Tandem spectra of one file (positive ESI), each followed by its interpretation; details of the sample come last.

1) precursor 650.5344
263.2380=5 <C18H31O+>
337.2743=65 <C21H37O3+>
339.2895=74 <C21H39O3+>
353.2671=8
379.2845=9 <C23H39O4+>
573.4875=5 <C37H65O4+ (loss of C2H7NO2)>
601.5193=100
619.5281=13
636.5544=17
650.5357=27 <precursor>
Annotation: Ion formula probably C39H72NO6+. Confidence 0.56. Observed at 457 s.

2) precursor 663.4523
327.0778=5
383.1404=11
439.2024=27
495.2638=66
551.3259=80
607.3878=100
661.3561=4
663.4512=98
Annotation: Ion formula probably C42H64O4P+. Another ion of the same compound would help confirm this. Observed at 457 s.

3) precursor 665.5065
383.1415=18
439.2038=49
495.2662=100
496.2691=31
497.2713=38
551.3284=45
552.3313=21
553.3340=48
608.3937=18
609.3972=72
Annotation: Ion formula probably C41H70NaO5+. Another ion of the same compound would help confirm this. Much of the strong signal is not assigned to this ion. Observed at 457 s.

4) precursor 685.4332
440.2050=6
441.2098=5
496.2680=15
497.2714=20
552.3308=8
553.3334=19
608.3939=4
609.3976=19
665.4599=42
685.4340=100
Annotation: The ion is C42H63NaO4P+. This scan alone may not settle the call. Observed at 457 s.

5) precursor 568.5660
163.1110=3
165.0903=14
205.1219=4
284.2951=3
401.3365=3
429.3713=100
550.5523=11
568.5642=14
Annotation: Ion formula probably C36H74NO3+. Much of the strong signal is not assigned to this ion. Observed at 459 s.

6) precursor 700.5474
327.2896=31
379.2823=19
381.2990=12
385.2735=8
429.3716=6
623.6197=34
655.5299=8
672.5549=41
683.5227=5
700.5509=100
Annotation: Mass differences fit NH3 to 683.5227, CO to 672.5549, CH3NO to 655.5299. Observed at 460 s.

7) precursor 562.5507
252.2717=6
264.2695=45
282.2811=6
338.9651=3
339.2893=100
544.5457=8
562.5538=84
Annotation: The ion is C37H72NO2+. Observed at 461 s.

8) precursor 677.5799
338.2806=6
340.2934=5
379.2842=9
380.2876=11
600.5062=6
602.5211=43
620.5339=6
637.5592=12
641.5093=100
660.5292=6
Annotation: Likely inorganic or metal-containing ion. Confidence 0.80. Observed at 462 s.

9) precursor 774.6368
184.0738=39 <C5H15NO4P+>
730.5773=3
748.6195=95 <C42H87NO7P+ (loss of C2H2)>
774.6333=100 <precursor>
Annotation: Probably PC O-36:1, C44H88NO7P, as [M+H]+. Confidence 0.78. Observed at 463 s.

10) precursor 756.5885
184.0724=7 <C9H12O4+•>
339.2899=18 <C21H39O3+>
367.3203=15 <C23H43O3+>
390.2744=7
418.3073=13 <C22H45NO4P+>
615.5685=12 <C41H75O3+>
620.5950=5 <C40H78NO3+>
646.6099=9
750.6228=39
756.5867=100 <precursor>
Annotation: The ion is C43H83NO7P+. Confidence 0.93. Observed at 464 s.

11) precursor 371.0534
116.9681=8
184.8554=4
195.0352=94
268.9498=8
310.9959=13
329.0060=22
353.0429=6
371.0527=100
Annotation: Likely metal adduct ion. Confidence 0.78. Observed at 470 s.

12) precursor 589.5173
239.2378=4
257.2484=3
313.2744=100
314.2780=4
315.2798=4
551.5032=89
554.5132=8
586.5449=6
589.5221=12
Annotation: Ranked ion formulas (unconfirmed): C38H69O4+ (61% of fragment height). The first would be C38H68O4 as [M+H]+. If C38H69O4+: fragment formulas: 551.5032 C35H67O4+, 313.2744 C19H37O3+. Observed at 472 s.

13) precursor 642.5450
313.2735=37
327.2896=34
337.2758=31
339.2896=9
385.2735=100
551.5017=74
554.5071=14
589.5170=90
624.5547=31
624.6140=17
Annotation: Ranked ion formulas (unconfirmed): C41H72NO4+ (71% of fragment height). The first would be C41H68O4 as [M+NH4]+. If C41H72NO4+: peaks explained: 589.5170 C38H69O4+, 551.5017 C35H67O4+, 385.2735 C25H37O3+, 339.2896 C21H39O3+, 337.2758 C21H37O3+, 327.2896 C20H39O3+, 313.2735 C19H37O3+. Observed at 472 s.

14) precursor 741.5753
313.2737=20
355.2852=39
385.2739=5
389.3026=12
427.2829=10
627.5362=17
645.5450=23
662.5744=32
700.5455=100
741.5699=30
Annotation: Ion formula probably C45H77N2O6+. Another ion of the same compound would help confirm this. Observed at 472 s.

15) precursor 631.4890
264.2673=26
353.2695=25 <C21H37O4+>
355.2863=18 <C21H39O4+>
381.2963=9 <C21H42NaO4+>
521.4582=19 <C33H61O4+>
549.4854=18
577.5148=7
612.6082=7
626.5350=58
631.4886=100 <precursor>
Annotation: The ion is C37H68NaO6+. Class: Glycerolipids. Another ion of the same compound would help confirm this. Confidence 0.96. Observed at 474 s.

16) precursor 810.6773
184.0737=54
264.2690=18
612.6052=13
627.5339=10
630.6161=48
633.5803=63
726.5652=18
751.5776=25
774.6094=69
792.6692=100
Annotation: Mass differences fit H2O to 792.6692, C6H12O6 to 630.6161. Observed at 475 s.

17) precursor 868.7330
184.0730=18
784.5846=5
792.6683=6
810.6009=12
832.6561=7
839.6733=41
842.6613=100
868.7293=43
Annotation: Ion formula probably C55H98NO6+. This scan alone may not settle the call. Much of the strong signal is not assigned to this ion. Observed at 475 s.

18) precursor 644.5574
239.2363=4 <C16H31O+>
247.2394=3
257.2476=6 <C16H33O2+>
265.2524=5 <C18H33O+>
313.2738=86 <C19H37O3+>
339.2899=85 <C21H39O3+>
387.2876=15
577.5178=100 <C37H69O4+ (loss of C4H5N)>
627.5334=6 <C41H71O4+ (loss of NH3)>
Annotation: Ion formula probably C41H74NO4+. Observed at 476 s.

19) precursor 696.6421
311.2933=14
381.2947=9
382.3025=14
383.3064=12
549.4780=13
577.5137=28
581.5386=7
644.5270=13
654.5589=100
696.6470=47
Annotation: Likely inorganic or metal-containing ion. This scan alone may not settle the call. Confidence 0.58. Observed at 477 s.

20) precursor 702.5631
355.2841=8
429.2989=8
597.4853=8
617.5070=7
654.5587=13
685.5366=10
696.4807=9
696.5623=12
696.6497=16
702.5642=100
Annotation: Ion formula probably C43H76NO6+. This scan alone may not settle the call. Observed at 477 s.

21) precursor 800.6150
184.0729=12 <C5H15NO4P+>
355.2833=5 <C21H39O4+>
429.3009=4 <C27H41O4+>
597.4857=4 <C32H70O7P+>
617.5096=5
659.5957=47 <C43H79O4+>
685.5382=4
696.6493=4 <C43H86NO5+>
702.5626=57 <C43H77NO4P+ (loss of C2H10O4)>
800.6269=100 <precursor>
Annotation: Ion formula probably C45H87NO8P+. Confidence 0.80. Observed at 478 s.

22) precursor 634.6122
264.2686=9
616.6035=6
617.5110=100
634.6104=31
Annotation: Ion formula probably C41H80NO3+. Much of the strong signal is not assigned to this ion. Observed at 479 s.

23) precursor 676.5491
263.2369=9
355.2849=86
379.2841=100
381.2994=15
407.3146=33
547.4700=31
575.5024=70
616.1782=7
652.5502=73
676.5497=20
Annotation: Ranked ion formulas (unconfirmed): C41H74NO6+ (84% of fragment height). The first would be C41H70O6 as [M+NH4]+. If C41H74NO6+: main product ions: 575.5024 C37H67O4+, 547.4700 C35H63O4+, 407.3146 C25H43O4+, 381.2994 C23H41O4+, 379.2841 C23H39O4+, 355.2849 C21H39O4+, 263.2369 C18H31O+. Observed at 480 s.

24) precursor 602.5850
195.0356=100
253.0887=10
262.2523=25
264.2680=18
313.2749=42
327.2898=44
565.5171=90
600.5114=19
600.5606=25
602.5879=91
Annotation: The ion is C40H76NO2+. This scan alone may not settle the call. Observed at 481 s.

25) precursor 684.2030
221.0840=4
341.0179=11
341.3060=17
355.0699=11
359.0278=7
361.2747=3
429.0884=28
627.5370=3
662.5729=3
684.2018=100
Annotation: Likely siloxane background ion. This scan alone may not settle the call. Confidence 0.93. Observed at 482 s.

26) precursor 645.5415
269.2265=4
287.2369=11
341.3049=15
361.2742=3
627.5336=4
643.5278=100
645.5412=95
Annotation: Ranked ion formulas (unconfirmed): C41H73O5+ (96% of fragment height); C39H74NaO5+ (94% of fragment height). The first would be C41H72O5 as [M+H]+. If C41H73O5+: fragments: 627.5336 C41H71O4+, 341.3049 C21H41O3+, 287.2369 C20H31O+, 269.2265 C20H29+. Observed at 484 s.

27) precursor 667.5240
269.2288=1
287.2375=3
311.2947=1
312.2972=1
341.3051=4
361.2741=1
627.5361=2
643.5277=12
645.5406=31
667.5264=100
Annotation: Ion formula probably C41H72NaO5+. Another ion of the same compound would help confirm this. Observed at 484 s.

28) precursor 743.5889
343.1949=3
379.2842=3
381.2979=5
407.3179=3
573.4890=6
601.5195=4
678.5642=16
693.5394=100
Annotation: Ion formula probably C45H79N2O6+. Another ion of the same compound would help confirm this. Observed at 485 s.

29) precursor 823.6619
392.2911=1
417.3359=2
640.5995=9 <C41H79NNaO2+>
693.5420=1
749.5079=1
752.5714=1
764.5930=19 <C43H84NNaO6P+ (loss of C3H9N)>
808.5986=16
821.0641=1
823.6671=100 <precursor>
Annotation: Likely formula C46H93N2O6P ([M+Na]+, ion C46H93N2NaO6P+). This scan alone may not settle the call. Confidence 0.77. Observed at 486 s.

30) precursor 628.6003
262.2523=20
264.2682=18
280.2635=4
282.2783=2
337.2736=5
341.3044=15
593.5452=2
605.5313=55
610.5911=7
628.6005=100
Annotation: The ion is C42H78NO2+. Observed at 486 s.

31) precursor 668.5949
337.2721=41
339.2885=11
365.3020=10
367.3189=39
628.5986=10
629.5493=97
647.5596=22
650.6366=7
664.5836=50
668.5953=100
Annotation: The ion is C42H79NNaO3+. This scan alone may not settle the call. Observed at 487 s.

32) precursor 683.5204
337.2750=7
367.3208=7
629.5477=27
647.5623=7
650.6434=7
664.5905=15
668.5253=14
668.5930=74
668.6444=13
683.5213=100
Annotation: The ion is C41H72NaO6+. Another ion of the same compound would help confirm this. Much of the strong signal is not assigned to this ion. Observed at 487 s.

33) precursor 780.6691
264.2679=14 <C18H34N+>
597.4822=2
600.6039=6
629.5541=2
668.5986=9 <C44H78NO3+>
683.5227=25
704.5710=8
704.6594=21 <C45H86NO4+ (loss of C2H4O3)>
721.4666=3
780.6683=100 <precursor>
Annotation: Ion formula probably C47H90NO7+. Confidence 0.76. Observed at 488 s.

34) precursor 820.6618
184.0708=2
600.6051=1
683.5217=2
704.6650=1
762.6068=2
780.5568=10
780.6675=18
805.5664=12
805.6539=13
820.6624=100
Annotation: The ion is C47H91NNaO8+. Another ion of the same compound would help confirm this. Observed at 488 s.

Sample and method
Sample origin: Rattus norvegicus
Preparation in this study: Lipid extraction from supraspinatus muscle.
Health: rotator cuff tear
Setting: left shoulder
Time: 60 days after surgery
Material: supraspinatus muscle
Dataset: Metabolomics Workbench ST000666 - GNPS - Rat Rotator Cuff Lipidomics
